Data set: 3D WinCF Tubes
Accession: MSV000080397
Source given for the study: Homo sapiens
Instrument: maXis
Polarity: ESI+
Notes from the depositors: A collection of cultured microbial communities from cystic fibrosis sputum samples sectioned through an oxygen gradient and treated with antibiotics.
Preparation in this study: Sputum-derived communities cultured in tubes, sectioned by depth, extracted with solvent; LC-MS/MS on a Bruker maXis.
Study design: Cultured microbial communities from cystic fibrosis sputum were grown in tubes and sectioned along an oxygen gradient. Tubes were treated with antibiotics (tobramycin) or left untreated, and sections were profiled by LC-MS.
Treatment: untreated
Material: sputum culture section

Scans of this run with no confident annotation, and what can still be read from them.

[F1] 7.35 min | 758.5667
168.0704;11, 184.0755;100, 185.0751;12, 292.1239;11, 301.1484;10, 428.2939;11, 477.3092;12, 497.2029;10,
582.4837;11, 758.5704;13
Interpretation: Probably PC 34:2, C42H80NO8P, as [M+H]+. Confidence 0.74.
Peaks: 184.0755 C12H10NO+ | 428.2939 C23H43NO4P+ | 582.4837 C31H69NO6P+ | 758.5704 C42H81NO8P+ precursor

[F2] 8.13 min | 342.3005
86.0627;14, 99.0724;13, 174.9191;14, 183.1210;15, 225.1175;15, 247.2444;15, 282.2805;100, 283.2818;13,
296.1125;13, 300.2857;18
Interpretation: The ion is C20H40NO3+. Much of the strong signal is not assigned to this ion.

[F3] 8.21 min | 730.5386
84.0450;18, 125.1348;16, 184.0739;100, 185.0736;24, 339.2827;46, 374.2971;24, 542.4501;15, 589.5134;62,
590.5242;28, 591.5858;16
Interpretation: Ion formula probably C40H77NO8P+. Likely class: Glycerophospholipids. Confidence 0.81.
Peaks: 84.0450 C4H6NO+ | 589.5134 C38H69O4+ | 590.5242 C34H73NO4P+

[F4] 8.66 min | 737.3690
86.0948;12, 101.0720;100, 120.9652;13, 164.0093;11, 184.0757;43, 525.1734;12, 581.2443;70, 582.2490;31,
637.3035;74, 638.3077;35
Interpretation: By mass alone: 101.0720 C4H9N2O+, 86.0948 C5H12N+. Formula: undetermined. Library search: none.

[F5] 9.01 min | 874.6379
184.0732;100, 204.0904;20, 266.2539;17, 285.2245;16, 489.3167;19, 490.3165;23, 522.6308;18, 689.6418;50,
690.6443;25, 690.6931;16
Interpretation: Ion formula probably C51H89NO8P+.
Peaks: 184.0732 C5H15NO4P+ | 689.6418 C45H85O4+ | 690.6931 C49H88N+

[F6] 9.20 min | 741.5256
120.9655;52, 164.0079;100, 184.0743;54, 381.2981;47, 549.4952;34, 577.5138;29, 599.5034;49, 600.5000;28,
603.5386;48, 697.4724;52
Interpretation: Ion formula probably C41H75NO8P+. The selected precursor is its M+1 isotope peak. Confidence 0.67.

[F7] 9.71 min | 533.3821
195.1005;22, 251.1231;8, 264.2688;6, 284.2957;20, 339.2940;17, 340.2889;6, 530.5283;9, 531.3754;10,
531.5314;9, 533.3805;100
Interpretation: Formula: undetermined. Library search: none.

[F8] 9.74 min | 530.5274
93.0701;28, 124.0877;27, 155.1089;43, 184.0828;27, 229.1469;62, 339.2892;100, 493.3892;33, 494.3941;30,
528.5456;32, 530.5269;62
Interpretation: Ion formula probably C34H69NNaO+. This ion alone may not settle the call. Much of the strong signal is not assigned to this ion.
